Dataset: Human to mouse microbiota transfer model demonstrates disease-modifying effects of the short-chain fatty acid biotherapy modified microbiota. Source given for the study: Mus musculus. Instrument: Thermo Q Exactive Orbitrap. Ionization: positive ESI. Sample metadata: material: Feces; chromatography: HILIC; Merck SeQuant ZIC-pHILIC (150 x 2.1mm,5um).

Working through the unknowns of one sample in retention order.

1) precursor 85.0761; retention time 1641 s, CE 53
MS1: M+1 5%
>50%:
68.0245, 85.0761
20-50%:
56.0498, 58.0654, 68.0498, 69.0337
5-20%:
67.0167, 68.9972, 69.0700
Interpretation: C4H9N2+; most likely C4H8N2 as [M+H]+. No structure assigned.

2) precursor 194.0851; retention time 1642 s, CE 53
>50%:
72.0810 [C4H10N+], 107.0493 [C7H7O+ (H9NO2S lost)], 135.0443, 147.0808, 194.0854 [C7H16NO3S+ (precursor)]
20-50%:
58.0654 [C3H8N+], 91.0544 [C7H7+], 123.0113 [C3H7O3S+ (C4H9N lost)], 149.0237
5-20%:
79.0543 [C6H7+], 89.0599 [C4H9O2+], 95.0495 [C6H7O+ (CH9NO2S lost)], 138.0917, 163.0757
Interpretation: Best ion formula, uncertain: C7H16NO3S+. This spectrum alone may not be enough to confirm it. The spectrum may be mixed.

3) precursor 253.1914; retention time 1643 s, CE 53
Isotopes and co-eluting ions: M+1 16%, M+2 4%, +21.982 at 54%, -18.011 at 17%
>50%:
197.1310
20-50%:
57.0702 [C4H9+], 124.0395 [C6H6NO2+], 180.1021 [C10H14NO2+ (C4H11N lost)], 198.1133, 234.1491, 236.1646 [C14H22NO2+ (NH3 lost)]
5-20%:
91.0544 [C7H7+], 95.0857 [C7H11+], 141.0549, 179.1076 [C11H15O2+ (C3H10N2 lost)], 181.0860, 197.1150, 237.1479
Interpretation: Best ion formula, uncertain: C14H25N2O2+.

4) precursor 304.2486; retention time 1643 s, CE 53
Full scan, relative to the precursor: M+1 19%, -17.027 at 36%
>50%:
69.0701 [C5H9+], 111.1171 [C8H15+]
20-50%:
199.1696 [C12H23O2+]
5-20%:
112.1202
<5%:
55.0545 [C4H7+], 57.0701, 67.0545, 70.0733, 71.0492, 83.0856, 91.0546 [C7H7+], 95.0855, 200.1739, 286.1803
Interpretation: Likely 2,2,4-Trimethyl-1,3-pentadienol diisobutyrate, CC(C)C(=O)OCC(C)(C)C(OC(=O)C(C)C)C(C)C or a close isomer (C16H30O4, [M+NH4]+).
Candidates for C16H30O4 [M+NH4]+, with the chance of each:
- 2,2,4-Trimethyl-1,3-pentadienol diisobutyrate, CC(C)C(=O)OCC(C)(C)C(OC(=O)C(C)C)C(C)C (0.42)
- (3-butanoyloxy-2,2,4-trimethylpentyl) butanoate, CCCC(=O)OCC(C)(C)C(OC(=O)CCC)C(C)C (0.04)
- other (0.54)

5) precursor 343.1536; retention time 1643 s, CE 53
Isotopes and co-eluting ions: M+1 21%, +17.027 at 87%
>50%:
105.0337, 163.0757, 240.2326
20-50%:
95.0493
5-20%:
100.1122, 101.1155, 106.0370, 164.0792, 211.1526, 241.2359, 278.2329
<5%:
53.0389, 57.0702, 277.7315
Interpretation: Low-mass fragments fit 100.1122 C6H14N+, 95.0493 C6H7O+. No formula scored well. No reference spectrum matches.

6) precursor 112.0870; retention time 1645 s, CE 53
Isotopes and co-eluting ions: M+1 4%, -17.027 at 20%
>50%:
95.0606 [C5H7N2+ (NH3 lost)]
5-20%:
68.0497 [C4H6N+ (CH4N2 lost)], 69.0701, 83.0605 [C4H7N2+ (CH3N lost)], 112.0871 [C5H10N3+ (precursor)]
<5%:
54.0342, 55.0546, 56.0499, 67.0545, 69.0451, 70.0655, 82.0529, 96.0446, 96.0637
Interpretation: [M+H]+ of C5H9N3; best candidate, uncertain: Histamine, NCCc1c[nH]cn1.
Candidates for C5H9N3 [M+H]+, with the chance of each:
- Histamine, NCCc1c[nH]cn1 (0.59)
- other (0.41)

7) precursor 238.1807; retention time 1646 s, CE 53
>50%:
59.0494 [C3H7O+], 105.0337 [C7H5O+], 163.0757
20-50%:
95.0493 [C6H7O+]
5-20%:
238.1798 [C14H24NO2+ (precursor)]
<5%:
53.0389 [C4H5+], 57.0702, 77.0386, 79.0544, 91.0544, 117.0913 [C6H13O2+], 126.0552 [C6H8NO2+], 183.1135, 193.1342
Interpretation: Best ion formula, uncertain: C14H24NO2+. The spectrum may be mixed.

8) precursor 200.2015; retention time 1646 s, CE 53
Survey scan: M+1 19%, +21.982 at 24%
>50%:
200.2014 [C12H26NO+ (precursor)]
5-20%:
57.0702 [C4H9+], 69.0701 [C5H9+], 88.0758 [C4H10NO+], 91.0543, 95.0857 [C7H11+], 102.0915 [C5H12NO+ (C7H14 lost)], 111.1170 [C8H15+ (C4H11NO lost)]
<5%:
67.0544 [C5H7+], 71.0857 [C5H11+], 74.0602 [C3H8NO+], 81.0700 [C6H9+], 109.0650, 155.0163
Interpretation: C12H26NO+; most likely C12H25NO as [M+H]+. No structure assigned.
Candidates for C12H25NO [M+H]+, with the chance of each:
- Dodecanamide, CCCCCCCCCCCC(N)=O (0.14)
- other (0.86)

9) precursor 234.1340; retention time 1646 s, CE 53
>50%:
144.9933, 217.1074 [C10H17O5+ (NH3 lost)]
20-50%:
112.0735, 155.0708 [C8H11O3+ (C2H9NO2 lost)], 173.0814 [C8H13O4+ (C2H7NO lost)]
5-20%:
57.0702 [C4H9+], 83.0493 [C5H7O+], 91.0545 [C7H7+], 101.0598 [C5H9O2+], 111.0443 [C6H7O2+], 128.9537, 129.0548 [C6H9O3+], 208.1699, 218.1111
Interpretation: Ion formula C10H20NO5+; adduct and structure open. The spectrum may be mixed.

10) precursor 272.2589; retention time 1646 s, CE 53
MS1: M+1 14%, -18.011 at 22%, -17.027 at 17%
>50%:
227.1759, 272.2591 [C16H34NO2+ (precursor)]
20-50%:
58.0654 [C3H8N+], 100.1122 [C6H14N+], 104.0708 [C4H10NO2+], 254.1755, 254.2485 [C16H32NO+ (H2O lost)]
5-20%:
57.0702 [C4H9+], 69.0703 [C5H9+], 81.0700 [C6H9+], 91.0546 [C7H7+], 95.0857 [C7H11+], 198.1129, 255.1744
Interpretation: Ion formula C16H34NO2+; adduct and structure open.

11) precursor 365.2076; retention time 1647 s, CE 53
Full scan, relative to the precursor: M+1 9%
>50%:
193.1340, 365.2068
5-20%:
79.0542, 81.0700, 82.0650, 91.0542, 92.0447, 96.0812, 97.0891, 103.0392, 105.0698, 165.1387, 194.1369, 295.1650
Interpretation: Ranked ion formulas (unconfirmed): C19H29N2O5+ (86% of fragment height). The first would be C19H28N2O5 as [M+H]+. Assuming C19H29N2O5+: main product ions: 295.1650 C15H23N2O4+, 193.1340 C11H17N2O+, 165.1387 C10H17N2+, 105.0698 C8H9+, 103.0392 C4H7O3+, 96.0812 C6H10N+, 91.0542 C7H7+, 82.0650 C5H8N+, 81.0700 C6H9+, 79.0542 C6H7+. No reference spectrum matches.

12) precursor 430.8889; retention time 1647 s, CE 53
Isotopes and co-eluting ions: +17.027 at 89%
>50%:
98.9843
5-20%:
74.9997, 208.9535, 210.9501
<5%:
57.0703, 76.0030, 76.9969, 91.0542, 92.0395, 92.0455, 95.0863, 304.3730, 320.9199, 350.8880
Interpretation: Reads as inorganic or metal-containing ion.

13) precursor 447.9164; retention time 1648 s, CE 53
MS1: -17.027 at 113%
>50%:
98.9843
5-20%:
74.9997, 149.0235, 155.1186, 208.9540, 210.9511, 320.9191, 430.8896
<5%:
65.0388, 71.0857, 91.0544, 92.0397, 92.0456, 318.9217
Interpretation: Reads as inorganic or metal-containing ion.

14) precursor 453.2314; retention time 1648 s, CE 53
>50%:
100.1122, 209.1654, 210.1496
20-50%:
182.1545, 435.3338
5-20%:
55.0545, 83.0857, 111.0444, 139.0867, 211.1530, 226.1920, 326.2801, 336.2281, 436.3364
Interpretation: Low-mass fragments fit 139.0867 C7H11N2O+, 111.0444 C6H7O2+, 100.1122 C6H14N+, 83.0857 C6H11+, 55.0545 C4H7+. No formula scored well. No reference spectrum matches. The spectrum may be mixed.

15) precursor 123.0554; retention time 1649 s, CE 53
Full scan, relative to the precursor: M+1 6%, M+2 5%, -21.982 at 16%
>50%:
123.0555 [C6H7N2O+ (precursor)]
20-50%:
80.0496 [C5H6N+ (HNCO lost)]
5-20%:
79.0544, 81.0699, 96.0445 [C5H6NO+ (HCN lost)], 100.0244, 105.0700
<5%:
53.0388 [C4H5+ (C2H2N2O lost)], 67.0544 [C5H7+ (CN2O lost)], 78.0339 [C5H4N+ (CH3NO lost)], 95.0492, 95.0605 [C5H7N2+ (CO lost)], 95.0858, 118.0353
Interpretation: Likely Nicotinamide, NC(=O)c1cccnc1 or a close isomer (C6H6N2O, [M+H]+).
Candidates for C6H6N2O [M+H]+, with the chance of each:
- Nicotinamide, NC(=O)c1cccnc1 (0.46)
- other (0.54)

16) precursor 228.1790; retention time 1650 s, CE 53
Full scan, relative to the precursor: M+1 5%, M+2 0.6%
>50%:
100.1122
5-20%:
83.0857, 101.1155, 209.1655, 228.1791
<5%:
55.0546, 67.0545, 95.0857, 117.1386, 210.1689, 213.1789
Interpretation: [M+H]+ of C12H22N2O2; best candidate, uncertain: 1,8-diazacyclotetradecane-2,7-dione, O=C1CCCCC(=O)NCCCCCCN1. What was isolated is the M+1 isotope of that ion.

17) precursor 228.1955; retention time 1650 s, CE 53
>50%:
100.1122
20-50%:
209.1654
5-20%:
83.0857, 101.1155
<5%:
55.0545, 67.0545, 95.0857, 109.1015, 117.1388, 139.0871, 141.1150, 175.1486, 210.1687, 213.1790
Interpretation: Low-mass fragments fit 100.1122 C6H14N+, 83.0857 C6H11+. Ranked ion formulas (unconfirmed): C13H26NO2+ (60% of fragment height). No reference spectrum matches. The spectrum may be mixed.

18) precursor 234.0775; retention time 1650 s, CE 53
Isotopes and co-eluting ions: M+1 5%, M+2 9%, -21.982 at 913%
>50%:
144.9933 [C3H6NaO3S+ (C4H11NO lost)], 217.1072, 234.0773 [C7H17NNaO4S+ (precursor)]
20-50%:
173.0813
5-20%:
57.0702 [C4H9+], 83.0493 [C5H7O+], 91.0544 [C7H7+], 101.0598 [C5H9O2+], 111.0442 [C6H7O2+], 112.0735 [C4H11NNaO+], 128.9538, 155.0705, 208.1698, 218.1115
Interpretation: [M+Na]+ of C7H17NO4S; best candidate, uncertain: C[N+](C)(CCO)CCCS(=O)(=O)[O-].
Candidates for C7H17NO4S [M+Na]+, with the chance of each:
- C[N+](C)(CCO)CCCS(=O)(=O)[O-] (0.52)
- other (0.48)

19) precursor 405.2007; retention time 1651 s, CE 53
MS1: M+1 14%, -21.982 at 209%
>50%:
405.2002 [C19H30N2NaO6+ (precursor)]
20-50%:
91.0544 [C7H7+], 216.1387 [C14H18NO+], 336.1824
5-20%:
335.1580 [C15H24N2NaO5+ (C4H6O lost)], 388.2144
<5%:
92.0423, 105.0701 [C8H9+], 131.0858 [C10H11+], 244.1332 [C15H18NO2+], 261.1214 [C12H18N2NaO3+], 362.2412, 373.2326, 373.7339
Interpretation: C19H30N2NaO6+; most likely C19H30N2O6 as [M+Na]+. No structure assigned. Another ion of the same compound would help confirm this.

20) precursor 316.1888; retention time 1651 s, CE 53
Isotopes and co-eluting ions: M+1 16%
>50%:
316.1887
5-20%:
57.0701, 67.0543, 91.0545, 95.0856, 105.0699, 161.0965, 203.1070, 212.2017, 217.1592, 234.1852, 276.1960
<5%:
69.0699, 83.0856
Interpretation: Low-mass fragments fit 105.0699 C8H9+, 95.0856 C7H11+, 91.0545 C7H7+, 83.0856 C6H11+, 69.0699 C5H9+, 67.0543 C5H7+, 57.0701 C4H9+. No formula scored well. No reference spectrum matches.

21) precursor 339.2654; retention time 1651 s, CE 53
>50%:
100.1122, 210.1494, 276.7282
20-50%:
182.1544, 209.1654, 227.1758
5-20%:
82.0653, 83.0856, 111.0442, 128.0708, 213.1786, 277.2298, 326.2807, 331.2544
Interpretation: Low-mass fragments fit 128.0708 C6H10NO2+, 111.0442 C6H7O2+, 100.1122 C6H14N+, 83.0856 C6H11+, 82.0653 C5H8N+. No formula scored well. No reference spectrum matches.

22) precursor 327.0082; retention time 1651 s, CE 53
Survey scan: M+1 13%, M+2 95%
>50%:
98.9843
5-20%:
91.0544 [C7H7+], 161.0964, 174.9925
<5%:
57.0701, 67.0543, 79.0542, 105.0699, 116.9949, 251.0008, 276.1970, 284.1652, 310.2034, 311.1759
Interpretation: Best ion formula, uncertain: C9H19Cl3O4P+.
Candidates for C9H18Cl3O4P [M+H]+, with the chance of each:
- Tris(2-chloropropyl) phosphate, CC(Cl)COP(=O)(OCC(C)Cl)OCC(C)Cl (0.37)
- Tris(1-chloro-2-propyl)phosphate, CC(CCl)OP(=O)(OC(C)CCl)OC(C)CCl (0.17)
- bis(1-chloropropan-2-yl) 2-chloropropyl phosphate, CC(Cl)COP(=O)(OC(C)CCl)OC(C)CCl (0.06)
- 1-chloropropan-2-yl bis(2-chloropropyl) phosphate, CC(Cl)COP(=O)(OCC(C)Cl)OC(C)CCl (0.04)
- Tris(3-chloropropyl) phosphate, O=P(OCCCCl)(OCCCCl)OCCCCl (0.04)
- other (0.32)

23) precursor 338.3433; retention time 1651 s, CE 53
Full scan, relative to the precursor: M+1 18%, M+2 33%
>50%:
55.0545 [C4H7+], 69.0700 [C5H9+], 83.0857 [C6H11+], 100.1122 [C6H14N+], 276.1969, 276.7285, 338.3427 [C22H44NO+ (precursor)]
20-50%:
57.0702 [C4H9+], 67.0546 [C5H7+], 71.0857 [C5H11+], 91.0543 [C7H7+], 97.1015 [C7H13+], 210.1488, 321.3164 [C22H41O+ (NH3 lost)]
Interpretation: Best ion formula, uncertain: C22H44NO+.

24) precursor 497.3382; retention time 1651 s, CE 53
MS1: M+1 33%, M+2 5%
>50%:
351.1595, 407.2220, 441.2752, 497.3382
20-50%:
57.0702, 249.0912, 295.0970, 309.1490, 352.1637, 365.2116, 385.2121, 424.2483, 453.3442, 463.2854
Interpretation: Losses from the precursor: C4H8 to 441.2752. Low-mass fragments fit 57.0702 C4H9+. Ranked ion formulas (unconfirmed): C30H45N2O4+ (50% of fragment height). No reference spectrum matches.

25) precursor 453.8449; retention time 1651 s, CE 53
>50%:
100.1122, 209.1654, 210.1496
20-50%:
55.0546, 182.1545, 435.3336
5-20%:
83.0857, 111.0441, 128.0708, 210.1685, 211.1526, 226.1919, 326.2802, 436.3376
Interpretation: Low-mass fragments fit 128.0708 C6H10NO2+, 111.0441 C6H7O2+, 100.1122 C6H14N+, 83.0857 C6H11+, 55.0546 C4H7+. No formula scored well. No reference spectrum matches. The spectrum may be mixed.

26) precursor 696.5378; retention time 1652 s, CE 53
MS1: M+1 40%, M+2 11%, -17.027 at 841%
>50%:
679.5123 [C36H67N6O6+ (NH3 lost)]
20-50%:
100.1122 [C6H14N+], 209.1655 [C12H21N2O+], 210.1496 [C12H20NO2+], 680.5151
5-20%:
55.0546 [C4H7+], 83.0857 [C6H11+], 182.1546 [C11H20NO+], 326.2806 [C18H36N3O2+], 661.5025 [C36H65N6O5+ (H2O + NH3 lost)]
<5%:
111.0442 [C6H7O2+], 211.1526, 226.1917 [C12H24N3O+], 336.2284 [C18H30N3O3+]
Interpretation: [M+NH4]+ of C36H66N6O6; a weak lead is O=C1CCCCC(=O)NCCCCCCNC(=O)CCCCC(=O)NCCCCCCNC(=O)CCCCC(=O)NCCCCCCN1 or something close to it.
Candidates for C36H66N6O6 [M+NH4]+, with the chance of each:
- O=C1CCCCC(=O)NCCCCCCNC(=O)CCCCC(=O)NCCCCCCNC(=O)CCCCC(=O)NCCCCCCN1 (0.42)
- other (0.58)

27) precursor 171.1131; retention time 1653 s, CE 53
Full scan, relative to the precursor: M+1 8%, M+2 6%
>50%:
67.0544 [C5H7+], 109.1014, 171.1132 [C8H15N2O2+ (precursor)]
20-50%:
72.0445 [C3H6NO+ (C5H9NO lost)], 88.0758 [C4H10NO+ (C4H5NO lost)], 125.1075 [C7H13N2+ (CH2O2 lost)]
5-20%:
57.0702 [C4H9+], 69.0700 [C5H9+], 81.0700 [C6H9+ (C2H6N2O2 lost)], 83.0857 [C6H11+ (C2H4N2O2 lost)], 89.0710 [C3H9N2O+ (C5H6O lost)], 95.0856 [C7H11+ (CH4N2O2 lost)], 102.0915 [C5H12NO+ (C3H3NO lost)], 155.1069
Interpretation: Ion formula C8H15N2O2+; adduct and structure open.

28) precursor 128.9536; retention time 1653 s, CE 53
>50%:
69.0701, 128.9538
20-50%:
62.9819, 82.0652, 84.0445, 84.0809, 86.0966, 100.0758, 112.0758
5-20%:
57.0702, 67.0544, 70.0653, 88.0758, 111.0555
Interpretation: No formula scored well. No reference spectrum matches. The spectrum may be mixed.

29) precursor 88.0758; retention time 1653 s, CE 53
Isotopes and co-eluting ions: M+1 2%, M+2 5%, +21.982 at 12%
>50%:
72.0446 [C3H6NO+ (CH4 lost)], 88.0759 [C4H10NO+ (precursor)]
5-20%:
60.0448 [C2H6NO+ (C2H4 lost)], 70.0653 [C4H8N+ (H2O lost)]
<5%:
55.0181, 71.0127, 71.0493
Interpretation: Best ion formula, uncertain: C4H10NO+. This spectrum alone may not be enough to confirm it.
